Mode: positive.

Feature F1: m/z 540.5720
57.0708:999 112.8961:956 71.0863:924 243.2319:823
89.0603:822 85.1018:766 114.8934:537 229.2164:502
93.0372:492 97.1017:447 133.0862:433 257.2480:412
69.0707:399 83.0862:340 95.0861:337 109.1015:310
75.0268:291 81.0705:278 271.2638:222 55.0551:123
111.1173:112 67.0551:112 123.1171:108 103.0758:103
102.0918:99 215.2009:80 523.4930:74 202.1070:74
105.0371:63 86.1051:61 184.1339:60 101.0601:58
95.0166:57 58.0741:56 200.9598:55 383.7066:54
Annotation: Best ion formula, uncertain: C35H74NO2+. RT = 27.2 min.
Peak assignments: 55.0551 C4H7+; 57.0708 C4H9+; 67.0551 C5H7+; 69.0707 C5H9+; 71.0863 C5H11+; 81.0705 C6H9+; 83.0862 C6H11+; 85.1018 C6H13+; 95.0861 C7H11+; 97.1017 C7H13+; 101.0601 C5H9O2+; 103.0758 C5H11O2+; 109.1015 C8H13+; 111.1173 C8H15+; 123.1171 C9H15+; 215.2009 C13H27O2+; 229.2164 C14H29O2+; 243.2319 C15H31O2+; 257.2480 C16H33O2+; 271.2638 C17H35O2+

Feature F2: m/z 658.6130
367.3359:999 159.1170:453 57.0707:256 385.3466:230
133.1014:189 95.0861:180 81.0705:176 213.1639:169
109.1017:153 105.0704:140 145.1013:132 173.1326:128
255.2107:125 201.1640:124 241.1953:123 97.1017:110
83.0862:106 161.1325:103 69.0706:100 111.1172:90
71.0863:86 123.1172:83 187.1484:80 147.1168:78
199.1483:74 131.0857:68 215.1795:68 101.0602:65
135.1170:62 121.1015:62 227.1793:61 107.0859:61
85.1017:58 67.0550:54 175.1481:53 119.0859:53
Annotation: The ion is C43H80NO3+. RT = 27.3 min.
Peak assignments: 57.0707 C4H9+; 67.0550 C5H7+; 69.0706 C5H9+; 71.0863 C5H11+; 81.0705 C6H9+; 83.0862 C6H11+; 85.1017 C6H13+; 95.0861 C7H11+; 97.1017 C7H13+; 101.0602 C5H9O2+; 105.0704 C8H9+; 107.0859 C8H11+; 109.1017 C8H13+; 111.1172 C8H15+; 119.0859 C9H11+; 121.1015 C9H13+; 123.1172 C9H15+; 131.0857 C10H11+; 133.1014 C10H13+; 135.1170 C10H15+; 145.1013 C11H13+; 147.1168 C11H15+; 159.1170 C12H15+; 161.1325 C12H17+; 173.1326 C13H17+; 175.1481 C13H19+; 187.1484 C14H19+; 199.1483 C15H19+; 201.1640 C15H21+; 213.1639 C16H21+; 215.1795 C16H23+; 241.1953 C18H25+; 255.2107 C19H27+; 385.3466 C27H45O+

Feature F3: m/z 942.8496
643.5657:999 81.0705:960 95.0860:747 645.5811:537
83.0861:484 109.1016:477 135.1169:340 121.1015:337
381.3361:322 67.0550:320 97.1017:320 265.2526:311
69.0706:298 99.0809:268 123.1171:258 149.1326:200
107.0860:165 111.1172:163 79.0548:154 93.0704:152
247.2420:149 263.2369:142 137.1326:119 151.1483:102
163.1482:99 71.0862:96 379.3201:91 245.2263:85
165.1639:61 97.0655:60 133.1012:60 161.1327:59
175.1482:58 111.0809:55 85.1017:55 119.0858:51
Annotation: Best ion formula, uncertain: C60H112NO6+. RT = 27.3 min.
Peak assignments: 67.0550 C5H7+; 69.0706 C5H9+; 71.0862 C5H11+; 79.0548 C6H7+; 81.0705 C6H9+; 83.0861 C6H11+; 85.1017 C6H13+; 93.0704 C7H9+; 95.0860 C7H11+; 97.0655 C6H9O+; 97.1017 C7H13+; 99.0809 C6H11O+; 107.0860 C8H11+; 109.1016 C8H13+; 111.0809 C7H11O+; 111.1172 C8H15+; 119.0858 C9H11+; 121.1015 C9H13+; 123.1171 C9H15+; 133.1012 C10H13+; 135.1169 C10H15+; 137.1326 C10H17+; 149.1326 C11H17+; 151.1483 C11H19+; 161.1327 C12H17+; 163.1482 C12H19+; 165.1639 C12H21+; 175.1482 C13H19+; 245.2263 C18H29+; 247.2420 C18H31+

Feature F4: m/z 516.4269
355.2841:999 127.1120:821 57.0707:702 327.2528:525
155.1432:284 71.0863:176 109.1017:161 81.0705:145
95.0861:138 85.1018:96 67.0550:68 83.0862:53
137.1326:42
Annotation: The ion is C29H58NO6+. Class: Glycerolipids. RT = 27.3 min.
Peak assignments: 57.0707 C4H9+; 67.0550 C5H7+; 71.0863 C5H11+; 81.0705 C6H9+; 83.0862 C6H11+; 85.1018 C6H13+; 95.0861 C7H11+; 109.1017 C8H13+; 127.1120 C8H15O+; 137.1326 C10H17+; 155.1432 C10H19O+

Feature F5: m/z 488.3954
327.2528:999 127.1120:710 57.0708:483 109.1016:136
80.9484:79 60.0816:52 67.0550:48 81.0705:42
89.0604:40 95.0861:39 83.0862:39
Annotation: Best ion formula, uncertain: C27H54NO6+. RT = 27.4 min.
Peak assignments: 57.0708 C4H9+; 67.0550 C5H7+; 81.0705 C6H9+; 109.1016 C8H13+; 127.1120 C8H15O+

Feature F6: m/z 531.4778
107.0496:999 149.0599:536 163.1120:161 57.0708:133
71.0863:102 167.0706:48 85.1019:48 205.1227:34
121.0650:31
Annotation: Likely Irganox 1076, CCCCCCCCCCCCCCCCCCOC(=O)CCc1cc(C(C)(C)C)c(O)c(C(C)(C)C)c1 or a close isomer (C35H62O3, [M+H]+). Class: Fatty Acyls. RT = 27.4 min.
Chance of each structure for C35H62O3 [M+H]+: Irganox 1076, CCCCCCCCCCCCCCCCCCOC(=O)CCc1cc(C(C)(C)C)c(O)c(C(C)(C)C)c1: 77%; octadecyl 3-[3,5-di(butan-2-yl)-4-hydroxyphenyl]propanoate, CCCCCCCCCCCCCCCCCCOC(=O)CCc1cc(C(C)CC)c(O)c(C(C)CC)c1: 4%; other: 19%
Peak assignments: 57.0708 C4H9+; 71.0863 C5H11+; 85.1019 C6H13+; 107.0496 C7H7O+; 149.0599 C9H9O2+; 163.1120 C11H15O+; 167.0706 C9H11O3+

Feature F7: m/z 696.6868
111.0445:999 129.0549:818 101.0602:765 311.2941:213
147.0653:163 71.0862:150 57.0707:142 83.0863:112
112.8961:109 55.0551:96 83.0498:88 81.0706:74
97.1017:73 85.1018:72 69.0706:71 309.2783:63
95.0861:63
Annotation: C44H90NO4+; most likely C44H86O4 as [M+NH4]+. No structure assigned. RT = 27.5 min.
Chance of each structure for C44H86O4 [M+NH4]+: dinonadecyl hexanedioate, CCCCCCCCCCCCCCCCCCCOC(=O)CCCCC(=O)OCCCCCCCCCCCCCCCCCCC: 10%; 6-(2-hexadecyldocosoxy)-6-oxohexanoic acid, CCCCCCCCCCCCCCCCCCCCC(CCCCCCCCCCCCCCCC)COC(=O)CCCCC(=O)O: 4%; other: 86%
Peak assignments: 55.0551 C4H7+; 57.0707 C4H9+; 69.0706 C5H9+; 71.0862 C5H11+; 81.0706 C6H9+; 83.0498 C5H7O+; 83.0863 C6H11+; 85.1018 C6H13+; 95.0861 C7H11+; 97.1017 C7H13+; 101.0602 C5H9O2+; 111.0445 C6H7O2+; 129.0549 C6H9O3+; 147.0653 C6H11O4+

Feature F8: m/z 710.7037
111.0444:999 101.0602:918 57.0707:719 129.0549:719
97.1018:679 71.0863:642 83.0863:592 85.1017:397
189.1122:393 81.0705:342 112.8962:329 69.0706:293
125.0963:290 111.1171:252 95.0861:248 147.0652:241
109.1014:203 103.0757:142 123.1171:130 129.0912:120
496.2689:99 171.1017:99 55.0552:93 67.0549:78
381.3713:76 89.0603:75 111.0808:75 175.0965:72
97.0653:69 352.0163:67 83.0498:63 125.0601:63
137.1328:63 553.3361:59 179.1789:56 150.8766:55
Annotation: Small ions: 137.1328 C10H17+, 129.0912 C7H13O2+, 129.0549 C6H9O3+, 125.0963 C8H13O+, 125.0601 C7H9O2+, 123.1171 C9H15+, 111.1171 C8H15+, 111.0808 C7H11O+, 111.0444 C6H7O2+, 109.1014 C8H13+, 103.0757 C5H11O2+, 101.0602 C5H9O2+, 97.1018 C7H13+, 97.0653 C6H9O+, 95.0861 C7H11+, 89.0603 C4H9O2+, 85.1017 C6H13+, 83.0863 C6H11+, 83.0498 C5H7O+, 81.0705 C6H9+, 71.0863 C5H11+, 69.0706 C5H9+, 67.0549 C5H7+. RT = 27.5 min

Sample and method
Source given for the study: Bathymodiolus antarcticus|1684310
MS platform: Q Exactive
Preparation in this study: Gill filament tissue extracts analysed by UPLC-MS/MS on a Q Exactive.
This injection: material: gill filament
Study: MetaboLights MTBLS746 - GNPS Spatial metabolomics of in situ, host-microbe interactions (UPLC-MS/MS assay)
Keywords: GNPS Metabolomics MetaboLights
